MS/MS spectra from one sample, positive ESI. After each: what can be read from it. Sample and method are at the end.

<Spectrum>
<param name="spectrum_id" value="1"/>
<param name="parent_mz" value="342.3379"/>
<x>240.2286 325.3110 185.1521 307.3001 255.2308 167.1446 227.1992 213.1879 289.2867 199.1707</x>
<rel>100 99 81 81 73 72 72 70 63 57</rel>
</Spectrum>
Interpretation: Ion formula C21H44NO2+; adduct and structure open. This scan alone may not settle the call. tR 13.1 min.

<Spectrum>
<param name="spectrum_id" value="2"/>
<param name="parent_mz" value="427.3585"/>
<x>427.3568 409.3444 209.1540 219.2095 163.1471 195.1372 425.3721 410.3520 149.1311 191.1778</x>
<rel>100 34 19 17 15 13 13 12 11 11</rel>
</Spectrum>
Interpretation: C29H47O2+; most likely C29H46O2 as [M+H]+. No structure assigned. Estimated probability 0.87. tR 10.1 min.
Peaks: 195.1372: C12H19O2+ | 209.1540: C13H21O2+ | 409.3444: C29H45O+ loss of H2O | 427.3568: C29H47O2+ (precursor)

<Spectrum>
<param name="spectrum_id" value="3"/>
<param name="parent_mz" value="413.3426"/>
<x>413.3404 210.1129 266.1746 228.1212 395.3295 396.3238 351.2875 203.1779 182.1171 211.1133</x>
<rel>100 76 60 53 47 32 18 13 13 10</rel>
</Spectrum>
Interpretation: Best ion formula, uncertain: C28H45O2+. This scan alone may not settle the call. Much of the strong signal is not assigned to this ion. tR 10.0 min.

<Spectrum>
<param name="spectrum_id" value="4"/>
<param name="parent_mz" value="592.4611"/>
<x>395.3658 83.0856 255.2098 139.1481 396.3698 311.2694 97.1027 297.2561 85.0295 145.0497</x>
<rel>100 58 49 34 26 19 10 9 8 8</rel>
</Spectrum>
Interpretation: Likely Stigmasterol glucoside, CCC(C=CC(C)C1CCC2C3CC=C4CC(OC5OC(CO)C(O)C(O)C5O)CCC4(C)C3CCC12C)C(C)C or a close isomer (C35H58O6, [M+NH4]+). Likely class: Steroids and steroid derivatives. Estimated probability 0.74. tR 11.9 min.
Peaks: 83.0856: C6H11+ | 139.1481: C10H19+ | 145.0497: C6H9O4+ | 255.2098: C19H27+ | 297.2561: C22H33+ | 395.3658: C29H47+

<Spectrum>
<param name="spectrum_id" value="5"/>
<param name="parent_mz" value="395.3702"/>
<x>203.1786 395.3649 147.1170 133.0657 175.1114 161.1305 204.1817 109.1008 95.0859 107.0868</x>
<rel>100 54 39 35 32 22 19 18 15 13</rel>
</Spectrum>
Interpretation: Best ion formula, uncertain: C29H47+. Likely class: Steroids and steroid derivatives. This scan alone may not settle the call. Estimated probability 0.86. tR 11.0 min.
Candidates, with the chance of each: Ikshusterol, CCC(CCC(C)C1CCC2C3C(O)C=C4CC(O)CCC4(C)C3CCC12C)C(C)C as [M+H-2H2O]+ 15% | Stigmast-4-ene-3,6-diol, CCC(CCC(C)C1CCC2C3CC(O)C4=CC(O)CCC4(C)C3CCC12C)C(C)C as [M+H-2H2O]+ 4% | CCC(CCC(C)C1CCC2C3C=CC4=CC=CCC4(C)C3CCC12C)C(C)C as [M+H]+ 3% | none of these 78%
Peaks: 95.0859: C7H11+ | 109.1008: C8H13+ | 395.3649: C29H47+ (precursor)

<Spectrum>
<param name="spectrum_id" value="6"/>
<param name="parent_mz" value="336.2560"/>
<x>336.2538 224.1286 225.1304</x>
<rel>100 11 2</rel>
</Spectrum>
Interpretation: Ion formula C20H34NO3+; adduct and structure open. Estimated probability 0.99. tR 8.3 min.
Peaks: 224.1286: C12H18NO3+ | 336.2538: C20H34NO3+ (precursor)

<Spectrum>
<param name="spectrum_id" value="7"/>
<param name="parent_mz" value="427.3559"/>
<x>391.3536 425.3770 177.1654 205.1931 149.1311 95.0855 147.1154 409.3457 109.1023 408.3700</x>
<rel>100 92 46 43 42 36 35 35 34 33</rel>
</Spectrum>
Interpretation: Best ion formula, uncertain: C24H47N2O4+. tR 13.4 min.

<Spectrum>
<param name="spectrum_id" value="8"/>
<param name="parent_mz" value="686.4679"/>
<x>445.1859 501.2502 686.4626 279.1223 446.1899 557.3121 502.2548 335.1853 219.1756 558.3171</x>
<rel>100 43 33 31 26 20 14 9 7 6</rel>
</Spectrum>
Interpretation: C40H64NO8+; most likely C40H60O8 as [M+NH4]+. No structure assigned. Estimated probability 0.74. tR 12.5 min.
Candidates for C40H60O8 [M+NH4]+, with the chance of each: CC(C)(C)c1cc(CCC(=O)OCC2(COC(=O)CCc3cc(C(C)(C)C)c(O)c(C(C)(C)C)c3)COCOC2)cc(C(C)(C)C)c1O (in silico) 17% | none of these 83%
Peaks: 279.1223: C15H19O5+ | 335.1853: C19H27O5+ | 445.1859: C24H29O8+ | 501.2502: C28H37O8+ | 557.3121: C32H45O8+ | 686.4626: C40H64NO8+ (precursor)

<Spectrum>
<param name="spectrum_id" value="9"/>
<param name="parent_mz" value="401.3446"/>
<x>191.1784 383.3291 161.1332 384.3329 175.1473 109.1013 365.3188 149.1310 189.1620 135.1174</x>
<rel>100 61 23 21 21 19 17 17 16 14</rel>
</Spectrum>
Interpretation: C27H45O2+; most likely C27H44O2 as [M+H]+. No structure assigned. This scan alone may not settle the call. Estimated probability 0.78. tR 10.9 min.
Candidates for C27H44O2 [M+H]+, with the chance of each: CC(=O)C1(C)CCC2C(C)(CCC3(C)C4CC(C)(C)CCC4(C)CCC23C)C1=O 6% | CC12CCC(=O)C1C1CCC3C4(C)CCC(O)C(C)(C)C4CCC3(C)C1(C)CC2 4% | CC(CCCO)C1CCC2(C)C3=CCC4C(C)(C)C(=O)CCC4(C)C3CCC12C 4% | none of these 86%
Peaks: 109.1013: C8H13+ | 161.1332: C12H17+ | 175.1473: C13H19+ | 191.1784: C14H23+ | 365.3188: C27H41+ loss of 2 H2O | 383.3291: C27H43O+ loss of H2O

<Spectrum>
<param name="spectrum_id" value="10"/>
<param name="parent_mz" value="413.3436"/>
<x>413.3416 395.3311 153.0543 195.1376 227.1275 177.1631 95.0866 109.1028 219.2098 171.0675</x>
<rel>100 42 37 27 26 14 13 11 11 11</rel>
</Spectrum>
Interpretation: Losses from the precursor: H2O to 395.3311. tR 9.2 min.

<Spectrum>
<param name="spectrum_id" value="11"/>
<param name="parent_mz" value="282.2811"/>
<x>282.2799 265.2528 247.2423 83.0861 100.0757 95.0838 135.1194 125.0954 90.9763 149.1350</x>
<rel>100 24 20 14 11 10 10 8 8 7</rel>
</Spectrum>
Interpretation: Probably FA 18:1 amide, C18H35NO, as [M+H]+. tR 8.3 min.

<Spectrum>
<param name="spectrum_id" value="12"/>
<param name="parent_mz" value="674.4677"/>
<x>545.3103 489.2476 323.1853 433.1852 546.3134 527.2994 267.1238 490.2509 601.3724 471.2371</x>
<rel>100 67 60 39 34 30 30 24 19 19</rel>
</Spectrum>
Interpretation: [M+NH4]+ of C39H60O8; a weak lead is CC(C)(C)c1cc(CCC(=O)OCC(CO)(CO)COC(=O)CCc2cc(C(C)(C)C)c(O)c(C(C)(C)C)c2)cc(C(C)(C)C)c1O or something close to it. Likely class: Benzene and substituted derivatives. Estimated probability 0.52. tR 9.8 min.
Candidates for C39H60O8 [M+NH4]+, with the chance of each: CC(C)(C)c1cc(CCC(=O)OCC(CO)(CO)COC(=O)CCc2cc(C(C)(C)C)c(O)c(C(C)(C)C)c2)cc(C(C)(C)C)c1O 43% | none of these 57%
Peaks: 267.1238: C14H19O5+ | 323.1853: C18H27O5+ | 433.1852: C23H29O8+ | 489.2476: C27H37O8+ | 545.3103: C31H45O8+ | 601.3724: C35H53O8+ loss of C4H11N

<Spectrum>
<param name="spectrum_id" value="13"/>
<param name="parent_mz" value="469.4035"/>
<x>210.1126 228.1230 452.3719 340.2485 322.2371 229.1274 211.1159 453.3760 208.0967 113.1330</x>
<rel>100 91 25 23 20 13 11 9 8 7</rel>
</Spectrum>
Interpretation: C27H53N2O4+; most likely C27H49NO4 as [M+NH4]+. No structure assigned. Estimated probability 0.75. tR 13.5 min.
Peaks: 113.1330: C8H17+ | 208.0967: C11H14NO3+ | 210.1126: C11H16NO3+ | 228.1230: C11H18NO4+ | 340.2485: C19H34NO4+ | 452.3719: C27H50NO4+ loss of NH3

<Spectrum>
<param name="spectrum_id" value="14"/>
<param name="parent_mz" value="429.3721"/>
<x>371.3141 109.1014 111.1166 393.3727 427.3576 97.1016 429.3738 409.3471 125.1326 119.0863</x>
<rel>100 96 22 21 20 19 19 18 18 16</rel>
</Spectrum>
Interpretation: Best ion formula, uncertain: C24H49N2O4+. Estimated probability 0.60. tR 13.2 min.
Peaks: 97.1016: C7H13+ | 109.1014: C8H13+ | 111.1166: C8H15+ | 119.0863: C9H11+ | 125.1326: C9H17+ | 371.3141: C22H43O4+ loss of C2H6N2

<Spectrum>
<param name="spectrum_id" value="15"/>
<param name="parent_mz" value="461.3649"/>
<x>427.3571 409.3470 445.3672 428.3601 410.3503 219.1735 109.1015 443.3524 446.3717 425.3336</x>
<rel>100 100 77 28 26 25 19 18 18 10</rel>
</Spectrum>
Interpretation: C29H49O4+; most likely C29H48O4 as [M+H]+. No structure assigned. tR 7.5 min.

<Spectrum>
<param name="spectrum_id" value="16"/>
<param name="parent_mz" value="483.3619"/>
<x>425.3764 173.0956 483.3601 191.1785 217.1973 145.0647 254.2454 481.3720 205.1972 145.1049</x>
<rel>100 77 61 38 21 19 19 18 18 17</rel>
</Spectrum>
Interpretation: Not annotated. tR 12.9 min.

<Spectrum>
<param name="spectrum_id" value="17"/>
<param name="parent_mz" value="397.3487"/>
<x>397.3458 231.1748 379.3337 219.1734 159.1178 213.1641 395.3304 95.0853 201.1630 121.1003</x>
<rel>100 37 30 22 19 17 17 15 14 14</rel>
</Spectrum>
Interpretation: Best ion formula, uncertain: C28H45O+. This scan alone may not settle the call. Estimated probability 0.88. tR 10.3 min.
Candidates for C28H44O [M+H]+, with the chance of each: ergosta-5,7,24(28)-trien-3beta-ol, C=C(CCC(C)C1CCC2C3=CC=C4CC(O)CCC4(C)C3CCC21C)C(C)C 19% | C=C1CCC(O)CC1=CC=C1CCCC2(C)C1CCC2C(C)CCC(=C)C(C)C 5% | C=C(C)C(C)CCC(C)C1CCC2C3=CC=C4CC(O)CCC4(C)C3CCC21C 5% | C=C(CCC(C)C1CCC2C3=CC=C4CCCC(O)C4(C)C3CCC21C)C(C)C 4% | Vitamin D2, C=C1CCC(O)CC1=CC=C1CCCC2(C)C1CCC2C(C)C=CC(C)C(C)C 3% | none of these 64%
Peaks: 95.0853: C7H11+ | 159.1178: C12H15+ | 201.1630: C15H21+ | 213.1641: C16H21+ | 219.1734: C15H23O+ | 231.1748: C16H23O+ | 397.3458: C28H45O+ (precursor)

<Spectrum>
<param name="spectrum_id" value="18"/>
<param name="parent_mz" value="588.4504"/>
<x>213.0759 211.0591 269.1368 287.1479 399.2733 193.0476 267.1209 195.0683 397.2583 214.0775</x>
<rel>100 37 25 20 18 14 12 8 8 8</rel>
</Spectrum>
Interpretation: C32H62NO8+; most likely C32H58O8 as [M+NH4]+. No structure assigned. Estimated probability 0.77. tR 14.8 min.
Candidates for C32H58O8 [M+NH4]+, with the chance of each: tris(2-ethylhexyl) 2-acetyloxypropane-1,2,3-tricarboxylate, CCCCC(CC)COC(=O)CC(CC(=O)OCC(CC)CCCC)(OC(C)=O)C(=O)OCC(CC)CCCC 29% | none of these 71%
Peaks: 211.0591: C10H11O5+ | 213.0759: C10H13O5+ | 287.1479: C14H23O6+ | 399.2733: C22H39O6+

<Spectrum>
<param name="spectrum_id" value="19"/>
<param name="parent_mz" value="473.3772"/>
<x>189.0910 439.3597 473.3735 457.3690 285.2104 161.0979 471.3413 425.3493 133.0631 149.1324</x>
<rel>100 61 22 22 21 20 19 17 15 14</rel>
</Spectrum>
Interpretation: No annotation. tR 12.7 min.

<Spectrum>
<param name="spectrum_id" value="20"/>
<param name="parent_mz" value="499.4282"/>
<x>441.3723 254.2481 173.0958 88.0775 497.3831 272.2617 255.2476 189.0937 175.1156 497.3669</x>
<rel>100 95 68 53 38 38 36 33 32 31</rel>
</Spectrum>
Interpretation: Candidate ion formulas, none certain: C32H55N2O2+ (44% of fragment height). tR 13.8 min.

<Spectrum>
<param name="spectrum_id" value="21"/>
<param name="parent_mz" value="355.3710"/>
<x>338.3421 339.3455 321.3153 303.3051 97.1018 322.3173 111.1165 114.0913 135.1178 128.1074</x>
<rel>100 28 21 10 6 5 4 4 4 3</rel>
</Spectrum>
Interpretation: Best ion formula, uncertain: C22H47N2O+. Estimated probability 0.81. tR 12.8 min.
Peaks: 97.1018: C7H13+ | 111.1165: C8H15+ | 114.0913: C6H12NO+ | 338.3421: C22H44NO+ loss of NH3

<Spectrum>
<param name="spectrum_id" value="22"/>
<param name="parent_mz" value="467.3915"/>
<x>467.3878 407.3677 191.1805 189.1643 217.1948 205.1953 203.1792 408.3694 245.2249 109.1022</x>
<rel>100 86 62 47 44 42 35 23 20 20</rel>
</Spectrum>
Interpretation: Best ion formula, uncertain: C32H51O2+. This ion alone may not settle the call. Estimated probability 0.83. tR 14.4 min.
Peaks: 189.1643: C14H21+ | 205.1953: C15H25+ | 217.1948: C16H25+ | 407.3677: C30H47+ loss of C2H4O2 | 467.3878: C32H51O2+ (precursor)

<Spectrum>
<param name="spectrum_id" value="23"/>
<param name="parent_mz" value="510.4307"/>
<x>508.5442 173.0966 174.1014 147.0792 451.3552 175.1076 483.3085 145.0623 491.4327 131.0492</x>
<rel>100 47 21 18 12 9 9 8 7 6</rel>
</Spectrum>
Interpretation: Best ion formula, uncertain: C29H56N3O4+. This ion alone may not settle the call. tR 13.4 min.

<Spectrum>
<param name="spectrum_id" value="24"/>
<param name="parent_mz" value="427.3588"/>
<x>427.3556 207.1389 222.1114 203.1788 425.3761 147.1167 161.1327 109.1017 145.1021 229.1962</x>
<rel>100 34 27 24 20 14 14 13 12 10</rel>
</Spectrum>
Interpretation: Best ion formula, uncertain: C29H47O2+. Estimated probability 0.65. tR 10.5 min.
Peaks: 109.1017: C8H13+ | 145.1021: C11H13+ | 161.1327: C12H17+ | 207.1389: C13H19O2+ | 427.3556: C29H47O2+ (precursor)

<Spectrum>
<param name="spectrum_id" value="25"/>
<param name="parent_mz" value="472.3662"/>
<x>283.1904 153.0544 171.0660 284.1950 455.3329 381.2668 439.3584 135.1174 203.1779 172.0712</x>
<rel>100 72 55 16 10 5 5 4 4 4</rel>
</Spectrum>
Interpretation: C26H50NO6+; most likely C26H46O6 as [M+NH4]+. No structure assigned. This scan alone may not settle the call. Estimated probability 0.79. tR 12.9 min.
Peaks: 153.0544: C8H9O3+ | 171.0660: C8H11O4+ | 283.1904: C16H27O4+

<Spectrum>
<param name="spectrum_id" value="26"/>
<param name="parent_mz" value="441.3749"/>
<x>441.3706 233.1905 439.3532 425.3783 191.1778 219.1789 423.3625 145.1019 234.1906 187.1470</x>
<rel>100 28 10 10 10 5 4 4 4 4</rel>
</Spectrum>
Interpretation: C30H49O2+; most likely C30H48O2 as [M+H]+. No structure assigned. tR 10.1 min.

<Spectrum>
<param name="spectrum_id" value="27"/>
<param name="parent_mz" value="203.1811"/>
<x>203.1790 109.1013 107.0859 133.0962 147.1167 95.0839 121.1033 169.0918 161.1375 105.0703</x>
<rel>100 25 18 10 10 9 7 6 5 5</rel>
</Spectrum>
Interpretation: Ion formula C15H23+; adduct and structure open. This scan alone may not settle the call. tR 11.2 min.

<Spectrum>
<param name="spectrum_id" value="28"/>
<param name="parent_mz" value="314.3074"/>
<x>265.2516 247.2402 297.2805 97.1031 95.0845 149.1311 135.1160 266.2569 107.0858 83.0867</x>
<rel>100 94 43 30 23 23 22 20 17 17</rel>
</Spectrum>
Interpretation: Ion formula C19H40NO2+; adduct and structure open. This scan alone may not settle the call. tR 14.0 min.

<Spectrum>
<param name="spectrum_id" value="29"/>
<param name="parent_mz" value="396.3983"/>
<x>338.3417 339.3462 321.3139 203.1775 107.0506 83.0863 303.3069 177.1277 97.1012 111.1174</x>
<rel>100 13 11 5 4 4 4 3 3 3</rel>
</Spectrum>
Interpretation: Best ion formula, uncertain: C24H50N3O+. This ion alone may not settle the call. Estimated probability 0.77. tR 12.8 min.
Peaks: 83.0863: C6H11+ | 338.3417: C22H44NO+ loss of C2H6N2

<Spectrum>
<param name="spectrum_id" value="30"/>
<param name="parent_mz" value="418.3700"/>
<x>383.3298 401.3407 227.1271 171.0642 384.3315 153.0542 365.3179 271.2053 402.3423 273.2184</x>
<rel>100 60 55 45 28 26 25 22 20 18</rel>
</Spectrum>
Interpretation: C27H48NO2+; most likely C27H44O2 as [M+NH4]+. No structure assigned. Much of the strong signal is not assigned to this ion. tR 9.4 min.

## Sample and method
Sample origin: Euphorbia hyssopifolia
Mass spectrometer: Maxis II q-TOF
Preparation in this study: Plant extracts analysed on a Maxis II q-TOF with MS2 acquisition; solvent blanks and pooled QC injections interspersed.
Material: stem
Project: Various plant parts
Repository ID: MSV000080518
